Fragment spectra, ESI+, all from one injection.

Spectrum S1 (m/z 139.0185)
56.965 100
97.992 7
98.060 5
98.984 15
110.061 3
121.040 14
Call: Reads as inorganic or metal-containing ion. A better scan would help confirm this. Estimated probability 0.78. RT 3.2 min.

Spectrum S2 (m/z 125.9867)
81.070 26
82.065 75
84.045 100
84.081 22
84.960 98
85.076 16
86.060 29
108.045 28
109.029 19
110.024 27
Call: No annotation. RT 3.4 min.

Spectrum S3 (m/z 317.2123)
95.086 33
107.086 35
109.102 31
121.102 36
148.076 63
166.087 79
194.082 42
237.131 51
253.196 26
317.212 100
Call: Ion formula C20H29O3+; adduct and structure open. Estimated probability 0.99. RT 3.3 min.
Annotated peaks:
95.086 = C7H11+
107.086 = C8H11+
109.102 = C8H13+
121.102 = C9H13+
253.196 = C19H25+ loss of CH2O2 + H2O
317.212 = precursor

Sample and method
Organism: Mus musculus
Instrument: Q-Exactive
Preparation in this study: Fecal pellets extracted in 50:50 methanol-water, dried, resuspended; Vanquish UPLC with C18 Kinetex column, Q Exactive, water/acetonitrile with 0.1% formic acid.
Material: feces
Dataset: assorted dataset
Keywords: hypoxia atherosclerosis sleep apnea
